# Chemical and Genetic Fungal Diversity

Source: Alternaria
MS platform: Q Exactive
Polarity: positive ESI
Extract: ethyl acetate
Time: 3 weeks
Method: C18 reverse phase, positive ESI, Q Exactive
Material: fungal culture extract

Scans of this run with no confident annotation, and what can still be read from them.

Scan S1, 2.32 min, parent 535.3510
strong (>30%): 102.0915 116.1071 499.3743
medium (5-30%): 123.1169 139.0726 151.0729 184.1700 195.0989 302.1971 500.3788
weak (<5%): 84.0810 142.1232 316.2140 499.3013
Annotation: Neutral losses: HCl to 499.3743. By mass alone: 123.1169 C9H15+, 116.1071 C6H14NO+, 102.0915 C5H12NO+. No confident formula. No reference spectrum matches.

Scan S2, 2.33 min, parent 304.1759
strong (>30%): 113.0598 [C6H9O2+ (loss of C8H17NO4)]
medium (5-30%): 244.0605 272.0555 287.1645
weak (<5%): 69.0336 86.0965 101.0598 114.0632 128.1070 165.0546 181.0497 248.1049
Annotation: Ion C14H26NO6+, likely [M+NH4]+ of C14H22O6; structure open. Confidence 0.87.
Chance of each structure for C14H22O6 [M+NH4]+: C=C(C)C(=O)OCCOCCOCCOC(=O)C(=C)C, p=0.60; none of these, p=0.40

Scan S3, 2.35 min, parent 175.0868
strong (>30%): 130.0652 [C9H8N+ (loss of CH3NO)]
medium (5-30%): 86.0965 128.1071 131.0686 158.0602 [C10H8NO+ (loss of NH3)]
weak (<5%): 132.1020 175.0870 [C10H11N2O+ precursor]
Annotation: [M+H]+ of C10H10N2O; best candidate, uncertain: indole-3-acetamide, NC(=O)Cc1c[nH]c2ccccc12. Likely class: Indoles and derivatives. Confidence 0.65.
Chance of each structure for C10H10N2O [M+H]+: indole-3-acetamide, NC(=O)Cc1c[nH]c2ccccc12, p=0.65; N-(1H-indol-3-ylmethyl)formamide, O=CNCc1c[nH]c2ccccc12, p=0.06; none of these, p=0.29

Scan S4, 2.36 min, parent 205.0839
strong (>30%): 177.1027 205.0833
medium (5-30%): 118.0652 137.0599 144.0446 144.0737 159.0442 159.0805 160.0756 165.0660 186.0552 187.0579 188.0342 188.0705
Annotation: Ion formula probably C10H14NaO3+. This scan alone may not settle the call.

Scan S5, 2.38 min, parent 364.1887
strong (>30%): 120.0576 [C5H11ClN+]
medium (5-30%): 123.1169 [C9H15+] 165.0884 195.0991 227.1252 346.2015 364.1897 [C17H31ClNO5+ precursor]
weak (<5%): 81.0700 139.0730 145.0497 151.0728
Annotation: Ion C17H31ClNO5+, likely [M+H]+ of C17H30ClNO5; structure open. Confidence 0.79.
Chance of each structure for C17H30ClNO5 [M+H]+: CC1(C)CC(OC(=O)CCC(=O)OCCO)CC(C)(C)N1CCCl (in silico), p=0.18; none of these, p=0.82

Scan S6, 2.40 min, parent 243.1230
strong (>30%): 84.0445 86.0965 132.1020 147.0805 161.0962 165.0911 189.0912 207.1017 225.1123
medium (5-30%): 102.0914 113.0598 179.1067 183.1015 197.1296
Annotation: Neutral losses: H2O to 225.1123, 2 H2O to 207.1017, 3 H2O to 189.0912, C2H4O2 to 183.1015. By mass alone: 132.1020 C6H14NO2+, 113.0598 C6H9O2+, 102.0914 C5H12NO+, 86.0965 C5H12N+, 84.0445 C4H6NO+. Often a marker: 86.0965 (leucine or isoleucine immonium), 84.0445 (glutamate or glutamine fragment); isomers are possible. No confident formula. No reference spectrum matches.

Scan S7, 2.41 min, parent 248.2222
strong (>30%): 106.0863 [C4H12NO2+ (loss of C9H18O)]
medium (5-30%): 57.0702 [C4H9+ (loss of C9H21NO3)] 88.0758 [C4H10NO+ (loss of C9H20O2)] 159.0805 230.0813 231.0647 248.2221 [C13H30NO3+ precursor]
weak (<5%): 202.0864 203.0704
Annotation: Ion C13H30NO3+, likely [M+H]+ of C13H29NO3; structure open. Likely class: Organonitrogen compounds. Confidence 0.79.

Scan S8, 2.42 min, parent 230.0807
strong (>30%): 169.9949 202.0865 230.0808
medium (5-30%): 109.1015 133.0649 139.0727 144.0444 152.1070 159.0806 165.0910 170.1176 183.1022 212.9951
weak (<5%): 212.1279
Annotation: Ion formula probably C13H12NO3+. This scan alone may not settle the call.

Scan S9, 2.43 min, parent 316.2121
strong (>30%): 102.0915 [C5H12NO+] 123.1169 [C9H15+ (loss of C7H15NO5)] 316.2119 [C16H30NO5+ precursor]
medium (5-30%): 62.0603 [C2H8NO+] 81.0700 [C6H9+] 116.1071 [C6H14NO+] 216.1233 [C10H18NO4+ (loss of C6H12O)]
weak (<5%): 76.0758 84.0809 [C5H10N+] 115.0390 [C5H7O3+] 128.1071 [C7H14NO+ (loss of C9H16O4)]
Annotation: [M+H]+ of C16H29NO5; a weak lead is COC(=O)CCC(=O)OCCN1C(C)(C)CC(O)CC1(C)C or something close to it. Likely class: Fatty Acyls. Confidence 0.52.
Chance of each structure for C16H29NO5 [M+H]+: COC(=O)CCC(=O)OCCN1C(C)(C)CC(O)CC1(C)C, p=0.21; C=C(CC(=O)OC)OOCCN1C(C)(C)CC(O)CC1(C)C, p=0.06; COC(=O)CCC(=O)OCCN1C(C)(C)CCC(O)C1(C)C, p=0.05; COC(=O)CCC(=O)OC1CC(C)(C)N(CCO)C(C)(C)C1 (in silico), p=0.03; none of these, p=0.65

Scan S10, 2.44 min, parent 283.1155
strong (>30%): 265.1048 [C12H18NaO5+ (loss of H2O)] 283.1154 [C12H20NaO6+ precursor]
medium (5-30%): 266.1087
weak (<5%): 57.0702 69.0700 83.0856 97.1012 140.0684 260.0871
Annotation: Ion formula probably C12H20NaO6+. Confidence 0.84.

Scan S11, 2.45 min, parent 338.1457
strong (>30%): 164.0932 [C7H10N5+ (loss of C7H10O5)]
medium (5-30%): 130.0654 [C9H8N+] 176.0708 [C10H10NO2+ (loss of C4H10N4O3)] 297.0409 338.1463 [C14H20N5O5+ precursor]
weak (<5%): 165.0975 223.0057 279.0316 302.1753
Annotation: Ion C14H20N5O5+, likely [M+H]+ of C14H19N5O5; structure open. Likely class: Purine nucleosides. Confidence 0.83.
Chance of each structure for C14H19N5O5 [M+H]+: CC(=O)N(C)Cc1ncnc2c1ncn2C1OC(CO)C(O)C1O, p=0.09; CC(=O)OCC1OC(n2cnc3c(N(C)C)ncnc32)C(O)C1O (in silico), p=0.05; none of these, p=0.86

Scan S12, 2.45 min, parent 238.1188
strong (>30%): 198.1127 [C10H16NO3+ (loss of CN2)] 220.1085 [C11H14N3O2+ (loss of H2O)] 238.1194 [C11H16N3O3+ precursor]
medium (5-30%): 150.0915 [C9H12NO+ (loss of C2H4N2O2)] 153.0911 [C9H13O2+ (loss of C2H3N3O)] 173.0961 181.0862 [C10H13O3+ (loss of CH3N3)] 192.1007 192.1136 [C10H14N3O+ (loss of CH2O2)] 196.0960 [C10H14NO3+ (loss of CH2N2)] 221.1115
weak (<5%): 139.0392 142.0500 191.1059
Annotation: Ion formula probably C11H16N3O3+. This scan alone may not settle the call. Confidence 0.76.

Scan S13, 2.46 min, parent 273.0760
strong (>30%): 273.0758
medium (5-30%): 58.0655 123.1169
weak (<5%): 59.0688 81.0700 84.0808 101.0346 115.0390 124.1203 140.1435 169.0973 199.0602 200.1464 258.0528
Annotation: Ion formula probably C15H13O5+.

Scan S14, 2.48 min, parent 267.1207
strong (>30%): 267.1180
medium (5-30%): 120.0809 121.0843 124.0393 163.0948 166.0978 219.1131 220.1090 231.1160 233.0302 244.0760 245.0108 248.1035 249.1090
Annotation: By mass alone: 166.0978 C8H12N3O+, 120.0809 C8H10N+. Often a marker: 120.0809 (phenylalanine immonium); isomers are possible. No confident formula. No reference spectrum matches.

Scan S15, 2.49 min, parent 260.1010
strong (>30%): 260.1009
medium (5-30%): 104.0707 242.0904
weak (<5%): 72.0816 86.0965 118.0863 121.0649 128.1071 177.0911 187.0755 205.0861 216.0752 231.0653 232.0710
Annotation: Neutral losses: H2O to 242.0904. By mass alone: 128.1071 C7H14NO+, 121.0649 C8H9O+, 118.0863 C5H12NO2+, 104.0707 C4H10NO2+, 86.0965 C5H12N+. Formula candidates: C11H15N3NaO3+ (59% of fragment height); C6H19N3O6P+ (44% of fragment height). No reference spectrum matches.

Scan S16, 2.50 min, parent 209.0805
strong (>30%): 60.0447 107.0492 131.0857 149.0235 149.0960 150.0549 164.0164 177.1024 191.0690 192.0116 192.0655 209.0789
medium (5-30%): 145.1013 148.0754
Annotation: Neutral losses: H2O to 191.0690. By mass alone: 149.0960 C10H13O+, 131.0857 C10H11+, 107.0492 C7H7O+, 60.0447 C2H6NO+. No confident formula. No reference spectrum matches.

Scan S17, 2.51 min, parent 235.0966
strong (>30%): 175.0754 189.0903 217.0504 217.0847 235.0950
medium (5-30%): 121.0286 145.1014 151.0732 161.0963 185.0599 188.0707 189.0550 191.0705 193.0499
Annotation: Neutral losses: CH2O2 to 189.0903, C2H6O to 189.0550, C2H4O2 to 175.0754, C2H2O3 to 161.0963. By mass alone: 145.1014 C11H13+. No confident formula. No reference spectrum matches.

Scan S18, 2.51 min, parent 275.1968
strong (>30%): 170.1177 [C9H16NO2+ (loss of C4H11NO2)] 212.1283 [C11H18NO3+ (loss of C2H9NO)]
medium (5-30%): 70.0653 [C4H8N+] 100.0758 [C5H10NO+ (loss of C8H17NO3)] 114.0551 [C5H8NO2+ (loss of C8H19NO2)] 152.1071 171.1210 188.1285 [C9H18NO3+ (loss of C4H9NO)] 223.0967 230.1389 [C11H20NO4+ (loss of C2H7N)] 257.0798
weak (<5%): 153.0912 202.0860 234.0136
Annotation: Ion formula probably C13H27N2O4+. Confidence 0.63.

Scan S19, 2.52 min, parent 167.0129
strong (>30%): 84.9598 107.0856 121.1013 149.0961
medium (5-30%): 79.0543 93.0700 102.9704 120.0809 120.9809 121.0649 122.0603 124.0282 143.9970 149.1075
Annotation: Likely inorganic or metal-containing ion. This scan alone may not settle the call. Confidence 0.78.

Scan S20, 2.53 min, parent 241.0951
strong (>30%): 241.0948 [C12H14N2NaO2+ precursor]
medium (5-30%): 177.0912 [C11H13O2+ (loss of CHN2Na)] 182.0447 [C9H7N2NaO+•] 199.1161 205.0860 223.0959
weak (<5%): 135.0808 [C9H11O+ (loss of C3H3N2NaO)] 144.0444 [C9H6NO+ (loss of C3H8NNaO)] 159.0806 [C11H11O+ (loss of CH3N2NaO)] 163.0755 [C10H11O2+ (loss of C2H3N2Na)] 181.0859 [C11H12NNa+•] 194.1174 195.1013 198.1129
Annotation: Ion C12H14N2NaO2+, likely [M+Na]+ of C12H14N2O2; structure open. This ion alone may not settle the call. Confidence 0.83.

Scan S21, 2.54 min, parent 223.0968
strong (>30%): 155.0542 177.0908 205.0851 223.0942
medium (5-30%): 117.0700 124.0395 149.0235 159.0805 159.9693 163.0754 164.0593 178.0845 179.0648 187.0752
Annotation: Neutral losses: H2O to 205.0851, CH2O2 to 177.0908, C2H4O2 to 163.0754, CH2O2 + H2O to 159.0805. By mass alone: 117.0700 C9H9+. No confident formula. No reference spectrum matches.

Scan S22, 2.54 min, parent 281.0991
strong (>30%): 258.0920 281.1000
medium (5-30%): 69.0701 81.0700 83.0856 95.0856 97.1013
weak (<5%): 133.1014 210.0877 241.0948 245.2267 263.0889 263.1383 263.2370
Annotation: Ion C12H18NaO6+, likely [M+Na]+ of C12H18O6; structure open.

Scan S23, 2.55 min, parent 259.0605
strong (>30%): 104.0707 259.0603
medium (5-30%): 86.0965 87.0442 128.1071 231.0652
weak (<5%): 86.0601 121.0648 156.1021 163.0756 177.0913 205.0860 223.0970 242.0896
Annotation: Neutral losses: CO to 231.0652. By mass alone: 121.0648 C8H9O+, 104.0707 C4H10NO2+, 87.0442 C4H7O2+, 86.0601 C4H8NO+. No confident formula. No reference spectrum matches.

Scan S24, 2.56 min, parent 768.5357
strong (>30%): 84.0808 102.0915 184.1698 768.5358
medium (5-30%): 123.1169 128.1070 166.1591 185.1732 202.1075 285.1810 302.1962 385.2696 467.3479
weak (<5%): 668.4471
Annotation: By mass alone: 166.1591 C11H20N+, 128.1070 C7H14NO+, 123.1169 C9H15+, 102.0915 C5H12NO+, 84.0808 C5H10N+. Often a marker: 84.0808 (lysine or pipecolate immonium); isomers are possible. No confident formula. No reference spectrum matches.

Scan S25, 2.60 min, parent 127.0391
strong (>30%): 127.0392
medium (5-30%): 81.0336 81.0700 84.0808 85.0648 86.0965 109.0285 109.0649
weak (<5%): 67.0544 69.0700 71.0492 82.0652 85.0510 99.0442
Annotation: Neutral losses: H2O to 109.0285, CO to 99.0442, CH2O2 to 81.0336. By mass alone: 109.0285 C6H5O2+, 99.0442 C5H7O2+, 81.0336 C5H5O+, 71.0492 C4H7O+, 67.0544 C5H7+. No confident formula. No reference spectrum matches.

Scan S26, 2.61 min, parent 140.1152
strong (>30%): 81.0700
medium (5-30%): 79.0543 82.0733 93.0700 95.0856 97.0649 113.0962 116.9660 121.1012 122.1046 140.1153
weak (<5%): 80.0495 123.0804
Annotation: Composition C9H15O+; not identified further. The selected precursor is its M+1 isotope peak. Confidence 0.98.

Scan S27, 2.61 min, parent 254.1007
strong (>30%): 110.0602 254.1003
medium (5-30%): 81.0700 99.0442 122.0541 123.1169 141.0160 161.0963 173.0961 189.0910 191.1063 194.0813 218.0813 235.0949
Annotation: Ion formula probably C10H17NNaO5+. This ion alone may not settle the call.

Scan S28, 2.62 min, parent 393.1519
strong (>30%): 216.0880 [C10H10N5O+ (loss of C6H11NO5)] 240.0880 [C12H10N5O+ (loss of C4H11NO5)] 300.1091 [C14H14N5O3+ (loss of C2H7NO3)] 393.1523 [C16H21N6O6+ precursor]
medium (5-30%): 204.0881 [C9H10N5O+ (loss of C7H11NO5)] 217.0915 230.1037 [C11H12N5O+ (loss of C5H9NO5)] 246.0985 [C11H12N5O2+ (loss of C5H9NO4)] 268.0829 [C13H10N5O2+ (loss of C3H11NO4)] 272.1142 [C13H14N5O2+ (loss of C3H7NO4)] 301.1121 361.1253 [C15H17N6O5+ (loss of CH4O)] 374.1960 375.1417 [C16H19N6O5+ (loss of H2O)]
Annotation: [M+H]+ of C16H20N6O6; best candidate, uncertain: COC(=O)NC(C(=O)OC)C(O)Cc1c(C)nc2n(C)c3nc[nH]c3c(=O)n12. Likely class: Carboxylic acids and derivatives. Confidence 0.67.
Chance of each structure for C16H20N6O6 [M+H]+: COC(=O)NC(C(=O)OC)C(O)Cc1c(C)nc2n(C)c3nc[nH]c3c(=O)n12, p=0.67; COC(=O)NC(CC(O)c1c(C)nc2n(C)c3nc[nH]c3c(=O)n12)C(=O)OC (in silico), p=0.03; none of these, p=0.30

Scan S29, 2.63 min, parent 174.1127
strong (>30%): 86.0965 [C5H12N+ (loss of C3H4O3)] 128.1071 [C7H14NO+ (loss of CH2O2)] 130.0653
medium (5-30%): 67.0544 [C5H7+ (loss of C3H9NO3)] 109.1013 110.0602 [C6H8NO+ (loss of C2H8O2)] 132.1020 [C6H14NO2+ (loss of C2H2O)] 134.0602 146.0601 147.0805
weak (<5%): 87.0997 109.0649 119.0856 137.0598
Annotation: [M+H]+ of C8H15NO3; a weak lead is N-acetyl-l-leucine, CC(=O)NC(CC(C)C)C(=O)O or something close to it. Likely class: Carboxylic acids and derivatives. Confidence 0.60.
Chance of each structure for C8H15NO3 [M+H]+: N-acetyl-l-leucine, CC(=O)NC(CC(C)C)C(=O)O, p=0.60; N-Acetyl-allo-isoleucine, CCC(C)C(NC(C)=O)C(=O)O, p=0.06; N-acetyl-d-norleucine, CCCCC(NC(C)=O)C(=O)O, p=0.06; none of these, p=0.28
